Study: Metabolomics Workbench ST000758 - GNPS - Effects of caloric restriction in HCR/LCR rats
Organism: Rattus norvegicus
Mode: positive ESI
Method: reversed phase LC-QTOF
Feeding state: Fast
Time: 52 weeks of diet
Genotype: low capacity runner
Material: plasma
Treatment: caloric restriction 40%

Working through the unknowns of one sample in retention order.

Spectrum(Id=1, SelectedIonMz=734.5708, RtSeconds=487, peakList=[(369.3510, 1000), (734.5720, 895, "C45H77NNaO5+ (precursor)"), (717.5449, 160, "C45H74NaO5+ loss of NH3"), (349.2019, 120, "C20H29O5+"), (331.1934, 52), (383.3697, 51, "C28H47+"), (699.5384, 48), (725.5493, 38), (699.5717, 33), (317.2108, 33)])
Result: Tentative composition C45H77NNaO5+. Another ion of the same compound would help confirm this. Confidence 0.65.

Spectrum(Id=2, SelectedIonMz=548.5024, RtSeconds=489, peakList=[(475.4140, 1000, "C31H55O3+ loss of C4H11N"), (419.3517, 907, "C27H47O3+"), (548.5026, 604, "C35H66NO3+ (precursor)"), (149.0595, 466, "C9H9O2+"), (167.0699, 276, "C9H11O3+"), (107.0498, 173, "C7H7O+"), (531.4764, 150, "C35H63O3+ loss of NH3"), (163.1113, 78, "C11H15O+"), (205.1219, 47, "C13H17O2+"), (219.1731, 43)])
Result: [M+NH4]+ of C35H62O3; probably Irganox 1076, CCCCCCCCCCCCCCCCCCOC(=O)CCc1cc(C(C)(C)C)c(O)c(C(C)(C)C)c1 or a near isomer. Class: Fatty Acyls. Confidence 0.87.
Possible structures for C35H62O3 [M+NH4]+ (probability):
Irganox 1076, CCCCCCCCCCCCCCCCCCOC(=O)CCc1cc(C(C)(C)C)c(O)c(C(C)(C)C)c1 0.39
octadecyl 3-(2,3-ditert-butyl-4-hydroxyphenyl)propanoate, CCCCCCCCCCCCCCCCCCOC(=O)CCc1ccc(O)c(C(C)(C)C)c1C(C)(C)C 0.03
other 0.58

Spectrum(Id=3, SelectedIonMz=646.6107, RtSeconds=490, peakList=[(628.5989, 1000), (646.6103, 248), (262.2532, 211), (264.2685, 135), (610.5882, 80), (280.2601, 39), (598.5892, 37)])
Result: Candidate ion formulas, none certain: C40H81NNaO3+ (score 0.27, explains 100%). Neutral losses: H2O to 628.5989.

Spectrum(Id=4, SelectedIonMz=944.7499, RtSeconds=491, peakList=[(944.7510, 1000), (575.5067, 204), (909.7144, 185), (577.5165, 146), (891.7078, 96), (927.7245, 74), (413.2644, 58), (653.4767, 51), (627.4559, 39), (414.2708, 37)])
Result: Neutral losses: NH3 to 927.7245, H2O + NH3 to 909.7144.

Spectrum(Id=5, SelectedIonMz=475.4148, RtSeconds=492, peakList=[(419.3528, 1000, "C27H47O3+ loss of C4H8"), (149.0594, 694, "C9H9O2+"), (107.0496, 458, "C7H7O+"), (475.4141, 410, "C31H55O3+ (precursor)"), (167.0693, 300), (163.1103, 145), (307.0984, 63), (205.1260, 62), (163.1252, 46)])
Result: Tentatively octadecyl 3-(3-tert-butyl-4-hydroxyphenyl)propanoate, CCCCCCCCCCCCCCCCCCOC(=O)CCc1ccc(O)c(C(C)(C)C)c1 or a related isomer (C31H54O3, [M+H]+). Class: Fatty Acyls. Confidence 0.58.
Possible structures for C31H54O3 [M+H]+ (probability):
octadecyl 3-(3-tert-butyl-4-hydroxyphenyl)propanoate, CCCCCCCCCCCCCCCCCCOC(=O)CCc1ccc(O)c(C(C)(C)C)c1 0.58
tetradecyl 3-(3,5-ditert-butyl-4-hydroxyphenyl)propanoate, CCCCCCCCCCCCCCOC(=O)CCc1cc(C(C)(C)C)c(O)c(C(C)(C)C)c1 0.06
octadecan-2-yl 3-(3-tert-butyl-4-hydroxyphenyl)propanoate, CCCCCCCCCCCCCCCCC(C)OC(=O)CCc1ccc(O)c(C(C)(C)C)c1 0.04
octadecyl 3-(2-tert-butyl-4-hydroxyphenyl)propanoate, CCCCCCCCCCCCCCCCCCOC(=O)CCc1ccc(O)cc1C(C)(C)C 0.04
other 0.28

Spectrum(Id=6, SelectedIonMz=531.4776, RtSeconds=492, peakList=[(419.3536, 1000, "C27H47O3+"), (149.0599, 596, "C9H9O2+"), (475.4148, 527, "C31H55O3+ loss of C4H8"), (107.0498, 283, "C7H7O+"), (167.0689, 217), (419.3277, 86), (183.2087, 75), (105.0005, 71), (97.1031, 69), (234.1797, 64)])
Result: [M+H]+ of C35H62O3; probably Irganox 1076, CCCCCCCCCCCCCCCCCCOC(=O)CCc1cc(C(C)(C)C)c(O)c(C(C)(C)C)c1 or a near isomer. Class: Fatty Acyls. Confidence 0.76.
Possible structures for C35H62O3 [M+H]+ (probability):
Irganox 1076, CCCCCCCCCCCCCCCCCCOC(=O)CCc1cc(C(C)(C)C)c(O)c(C(C)(C)C)c1 0.76
other 0.24

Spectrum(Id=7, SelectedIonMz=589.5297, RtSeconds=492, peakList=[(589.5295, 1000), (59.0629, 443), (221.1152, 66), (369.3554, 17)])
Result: The ion is C37H69N2O3+. Another ion of the same compound would help confirm this.

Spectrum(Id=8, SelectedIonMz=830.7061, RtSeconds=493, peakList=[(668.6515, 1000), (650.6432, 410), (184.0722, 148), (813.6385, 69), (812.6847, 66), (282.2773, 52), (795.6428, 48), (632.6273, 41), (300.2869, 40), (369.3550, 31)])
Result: Neutral losses: C6H10O5 to 668.6515, C6H12O6 to 650.6432.
